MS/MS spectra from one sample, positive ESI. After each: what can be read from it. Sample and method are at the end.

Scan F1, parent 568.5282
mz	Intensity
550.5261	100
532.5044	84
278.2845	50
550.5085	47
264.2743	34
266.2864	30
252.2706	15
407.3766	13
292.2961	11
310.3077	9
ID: Ion formula C35H70NO4+; adduct and structure open. Eluted at 11.1 min.

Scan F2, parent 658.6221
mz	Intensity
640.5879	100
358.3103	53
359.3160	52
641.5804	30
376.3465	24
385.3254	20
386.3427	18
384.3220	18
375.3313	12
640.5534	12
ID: Tentative formulas, best first: C42H80N3O2+, score 0.33. Eluted at 11.1 min.

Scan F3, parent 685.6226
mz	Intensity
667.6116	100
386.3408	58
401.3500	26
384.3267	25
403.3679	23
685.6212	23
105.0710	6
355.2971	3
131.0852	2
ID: Ion C44H81N2O3+, likely [M+H]+ of C44H80N2O3; structure open. Eluted at 11.0 min.
Assigned peaks: 685.6212 C44H81N2O3+ precursor | 667.6116 C44H79N2O2+ | 403.3679 C26H47N2O+ | 401.3500 C26H45N2O+ | 386.3408 C26H44NO+ | 384.3267 C26H42NO+ | 105.0710 C8H9+
Possible structures for C44H80N2O3 [M+H]+ (probability): CCCCCCCCCCCCCCCCCC(=O)NCc1cccc(CNC(=O)CCCCCCCCCCC(O)CCCCCC)c1 (0.23) | CCCCCCCCCCCCCCCCCC(=O)NCc1cccc(CNC(=O)CCCCCCCCCCCCCCCCCO)c1 (in silico) (0.03) | other (0.74)

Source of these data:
MS platform: TripleTOF 5600
Study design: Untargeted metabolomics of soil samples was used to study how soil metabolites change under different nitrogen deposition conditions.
This injection: method: positive mode, TripleTOF 5600; run type: pooled QC
Project: Nitrogen deposition soil samples
